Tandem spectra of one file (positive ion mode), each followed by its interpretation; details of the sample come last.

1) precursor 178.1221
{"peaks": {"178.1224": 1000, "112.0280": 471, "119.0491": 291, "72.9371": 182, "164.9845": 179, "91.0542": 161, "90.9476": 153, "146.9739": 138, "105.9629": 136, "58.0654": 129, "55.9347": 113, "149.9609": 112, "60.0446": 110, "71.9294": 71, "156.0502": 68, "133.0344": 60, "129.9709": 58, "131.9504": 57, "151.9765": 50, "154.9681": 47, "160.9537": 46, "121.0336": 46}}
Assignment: Tentative composition C11H16NO+. RT 48 s.

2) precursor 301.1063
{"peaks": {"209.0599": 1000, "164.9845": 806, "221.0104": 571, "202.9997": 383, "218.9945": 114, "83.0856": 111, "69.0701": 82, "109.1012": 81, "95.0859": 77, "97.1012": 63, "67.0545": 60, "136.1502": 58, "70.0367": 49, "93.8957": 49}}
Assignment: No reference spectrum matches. No confident formula. Low-mass fragments fit 109.1012 C8H13+, 97.1012 C7H13+, 95.0859 C7H11+, 83.0856 C6H11+, 69.0701 C5H9+, 67.0545 C5H7+. RT 48 s.

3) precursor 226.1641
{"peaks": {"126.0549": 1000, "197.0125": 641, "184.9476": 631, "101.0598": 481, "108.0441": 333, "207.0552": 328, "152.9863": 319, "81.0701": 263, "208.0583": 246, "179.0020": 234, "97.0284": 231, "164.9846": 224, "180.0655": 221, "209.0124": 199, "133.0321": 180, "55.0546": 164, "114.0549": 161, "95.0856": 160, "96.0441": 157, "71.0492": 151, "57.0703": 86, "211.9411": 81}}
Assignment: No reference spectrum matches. No confident formula. Low-mass fragments fit 95.0856 C7H11+, 81.0701 C6H9+, 57.0703 C4H9+, 55.0546 C4H7+. RT 48 s.

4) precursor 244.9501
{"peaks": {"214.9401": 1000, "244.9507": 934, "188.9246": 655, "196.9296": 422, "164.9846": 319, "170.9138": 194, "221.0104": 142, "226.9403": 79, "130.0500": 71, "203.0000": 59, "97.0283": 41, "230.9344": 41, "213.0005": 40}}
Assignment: Reads as inorganic or metal-containing ion. RT 49 s.

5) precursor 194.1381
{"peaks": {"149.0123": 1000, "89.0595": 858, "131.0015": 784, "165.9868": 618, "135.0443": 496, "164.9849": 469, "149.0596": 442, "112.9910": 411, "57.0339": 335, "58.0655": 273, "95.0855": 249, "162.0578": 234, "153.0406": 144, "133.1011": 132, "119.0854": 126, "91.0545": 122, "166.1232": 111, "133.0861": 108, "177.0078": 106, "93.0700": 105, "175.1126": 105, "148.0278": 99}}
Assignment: Tentative composition C8H20NO4+. RT 49 s.

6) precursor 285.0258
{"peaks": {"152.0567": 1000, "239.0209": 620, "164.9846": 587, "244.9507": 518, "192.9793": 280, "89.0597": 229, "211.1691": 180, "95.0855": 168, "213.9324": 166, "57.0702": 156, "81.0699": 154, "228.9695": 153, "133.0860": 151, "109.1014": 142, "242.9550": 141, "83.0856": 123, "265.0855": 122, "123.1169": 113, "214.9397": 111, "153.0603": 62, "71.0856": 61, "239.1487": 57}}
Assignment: Probably not a sample metabolite as such: iron adduct ion, FeC7H17O8+. A better scan would help confirm this. RT 49 s.

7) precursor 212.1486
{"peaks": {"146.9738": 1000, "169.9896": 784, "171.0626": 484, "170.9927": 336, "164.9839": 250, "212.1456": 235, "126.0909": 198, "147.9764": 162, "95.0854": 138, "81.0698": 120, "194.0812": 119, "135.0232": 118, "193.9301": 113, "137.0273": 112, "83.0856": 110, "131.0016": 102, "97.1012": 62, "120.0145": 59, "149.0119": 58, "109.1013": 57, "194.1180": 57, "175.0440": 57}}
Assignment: Tentative composition C8H22NO5+. Another ion of the same compound would help confirm this. Some main peaks are unassigned, so the spectrum may be mixed. RT 50 s.

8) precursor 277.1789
{"peaks": {"235.1690": [1000, "C15H23O2+"], "277.1796": [797, "precursor"], "184.9481": 340, "164.9844": 306, "57.0703": [111, "C4H9+"], "249.0052": 93, "149.0126": 46}}
Assignment: Tentative composition C17H25O3+. RT 50 s.
Structure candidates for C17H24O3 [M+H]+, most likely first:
(2,6-ditert-butyl-4-formylphenyl) acetate, CC(=O)Oc1c(C(C)(C)C)cc(C=O)cc1C(C)(C)C (0.13)
(2,4-ditert-butyl-6-formylphenyl) acetate, CC(=O)Oc1c(C=O)cc(C(C)(C)C)cc1C(C)(C)C (0.05)
not listed (0.82)

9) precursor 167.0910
{"peaks": {"75.0441": [1000, "C3H7O2+"], "57.0338": [941, "C3H5O+"], "93.0546": [269, "C3H9O3+"], "149.0809": [191, "C6H13O4+"], "87.0441": [132, "C4H7O2+"], "74.0237": 114, "131.0703": [105, "C6H11O3+"], "167.0918": [82, "precursor"], "119.0703": [80, "C5H11O3+"], "149.0121": 78, "107.0855": 70, "101.0597": [66, "C5H9O2+"], "149.0961": 60, "121.1014": 46, "131.0016": 42}}
Assignment: Likely Diglycerol, OCC(O)COCC(O)CO (C6H14O5, [M+H]+). Likely class: Glycerolipids. RT 51 s.
Structure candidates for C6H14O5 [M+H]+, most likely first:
Diglycerol, OCC(O)COCC(O)CO (0.75)
not listed (0.25)

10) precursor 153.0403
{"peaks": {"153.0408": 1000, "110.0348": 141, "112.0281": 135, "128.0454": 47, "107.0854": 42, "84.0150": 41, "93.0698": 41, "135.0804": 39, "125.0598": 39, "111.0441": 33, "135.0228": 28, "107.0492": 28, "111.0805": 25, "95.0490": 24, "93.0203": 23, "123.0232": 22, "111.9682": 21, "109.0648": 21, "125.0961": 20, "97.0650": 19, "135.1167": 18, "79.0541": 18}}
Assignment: C5H5N4O2+; most likely C5H4N4O2 as [M+H]+. No structure assigned. RT 51 s.

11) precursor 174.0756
{"peaks": {"128.1069": 1000, "156.0654": [849, "C7H10NO3+"], "174.0759": [316, "precursor"], "128.0705": [224, "C6H10NO2+"], "84.0444": [188, "C4H6NO+"], "99.0440": [67, "C5H7O2+"], "110.0964": 62, "110.0601": [60, "C6H8NO+"], "133.0347": 43}}
Assignment: The ion is C7H12NO4+. RT 51 s.

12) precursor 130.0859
{"peaks": {"84.0807": [1000, "C5H10N+"], "84.0444": [552, "C4H6NO+"], "130.0862": [545, "precursor"], "57.0338": [60, "C3H5O+"]}}
Assignment: [M+H]+ of C6H11NO2; best candidate, uncertain: Pipecolic acid, O=C(O)C1CCCCN1. Likely class: Carboxylic acids and derivatives. RT 53 s.
Structure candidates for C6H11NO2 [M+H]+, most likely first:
Pipecolic acid, O=C(O)C1CCCCN1 (0.70)
not listed (0.30)

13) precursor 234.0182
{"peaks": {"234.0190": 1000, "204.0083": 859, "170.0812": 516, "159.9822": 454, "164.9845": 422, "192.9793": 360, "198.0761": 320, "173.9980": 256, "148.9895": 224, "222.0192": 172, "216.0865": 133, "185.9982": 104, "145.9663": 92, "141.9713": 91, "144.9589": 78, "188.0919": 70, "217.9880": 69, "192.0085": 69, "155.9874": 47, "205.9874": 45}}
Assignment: Probably not a sample metabolite as such: iron adduct ion, FeC7H14O5+. RT 55 s.

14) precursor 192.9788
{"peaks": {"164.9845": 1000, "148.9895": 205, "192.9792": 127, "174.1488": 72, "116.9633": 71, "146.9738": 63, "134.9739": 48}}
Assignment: Reads as inorganic or metal-containing ion. RT 55 s.

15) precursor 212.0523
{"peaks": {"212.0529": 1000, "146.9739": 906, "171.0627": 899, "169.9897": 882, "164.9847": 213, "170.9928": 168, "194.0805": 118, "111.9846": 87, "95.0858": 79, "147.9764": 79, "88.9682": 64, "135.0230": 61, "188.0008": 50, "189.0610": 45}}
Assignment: The ion is C7H11NNaO5+. Another ion of the same compound would help confirm this. Some main peaks are unassigned, so the spectrum may be mixed. RT 59 s.

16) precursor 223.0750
{"peaks": {"223.0756": [1000, "precursor"], "149.0389": [730, "C7H10NaS+"], "135.0231": [349, "C6H8NaS+"], "149.0124": 313, "167.0494": [244, "C7H12NaOS+"], "182.9507": 186, "153.0337": [172, "C6H10NaOS+"], "123.0232": [117, "C5H8NaS+"], "131.0014": 109, "164.9845": 82, "167.0232": 71, "89.0597": 53, "205.0383": 44, "165.0543": 38, "173.0390": 38, "135.1170": [36, "C10H15+"], "205.1220": 33}}
Assignment: Tentative composition C10H16NaO2S+. Another ion of the same compound would help confirm this. RT 60 s.

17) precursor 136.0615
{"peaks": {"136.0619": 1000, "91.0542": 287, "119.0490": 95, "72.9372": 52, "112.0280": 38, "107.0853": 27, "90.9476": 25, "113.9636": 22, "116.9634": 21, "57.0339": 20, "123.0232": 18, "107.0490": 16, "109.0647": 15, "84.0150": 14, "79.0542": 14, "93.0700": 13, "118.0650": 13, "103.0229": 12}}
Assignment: Tentative composition C5H6N5+. RT 62 s.

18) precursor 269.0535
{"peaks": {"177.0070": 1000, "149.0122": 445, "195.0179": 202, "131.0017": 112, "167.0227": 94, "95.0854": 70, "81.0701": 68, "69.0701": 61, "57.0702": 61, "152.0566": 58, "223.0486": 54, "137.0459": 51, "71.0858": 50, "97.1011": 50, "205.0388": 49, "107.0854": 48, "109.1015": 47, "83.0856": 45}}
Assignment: Reads as metal adduct ion. RT 62 s.

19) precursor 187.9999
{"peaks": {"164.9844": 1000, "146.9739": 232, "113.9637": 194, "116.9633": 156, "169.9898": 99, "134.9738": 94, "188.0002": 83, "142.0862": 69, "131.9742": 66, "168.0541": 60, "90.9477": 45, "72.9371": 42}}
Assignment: Reads as inorganic or metal-containing ion. RT 63 s.

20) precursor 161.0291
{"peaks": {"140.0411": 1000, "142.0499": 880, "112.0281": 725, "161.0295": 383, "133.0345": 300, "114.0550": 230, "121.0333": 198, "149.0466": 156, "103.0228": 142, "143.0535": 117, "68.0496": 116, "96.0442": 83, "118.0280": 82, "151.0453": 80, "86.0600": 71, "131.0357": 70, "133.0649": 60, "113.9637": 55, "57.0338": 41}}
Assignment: Probably not a sample metabolite as such: magnesium adduct ion, MgC5H8NO2Na+. RT 66 s.

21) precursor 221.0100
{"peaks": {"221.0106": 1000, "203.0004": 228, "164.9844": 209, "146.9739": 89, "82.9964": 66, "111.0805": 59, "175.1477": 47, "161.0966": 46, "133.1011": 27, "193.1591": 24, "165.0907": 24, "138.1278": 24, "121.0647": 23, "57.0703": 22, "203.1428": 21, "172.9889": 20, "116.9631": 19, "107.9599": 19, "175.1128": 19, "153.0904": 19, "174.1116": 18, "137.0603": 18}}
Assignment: Probably not a sample metabolite as such: iron adduct ion, FeC6H13O5+. RT 66 s.

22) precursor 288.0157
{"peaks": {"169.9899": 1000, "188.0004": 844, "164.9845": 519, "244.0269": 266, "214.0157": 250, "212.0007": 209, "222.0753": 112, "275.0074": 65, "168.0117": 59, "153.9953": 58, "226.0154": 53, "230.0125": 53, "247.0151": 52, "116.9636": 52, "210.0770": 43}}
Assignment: Probably not a sample metabolite as such: iron adduct ion, FeC9H14NO6+. RT 69 s.

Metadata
Source: Mandrillus sphinx
Mass spectrometer: Q Exactive
Extract: 50% methanol
Material: feces
Method: LC-MS/MS, Q Exactive, DDA
Title: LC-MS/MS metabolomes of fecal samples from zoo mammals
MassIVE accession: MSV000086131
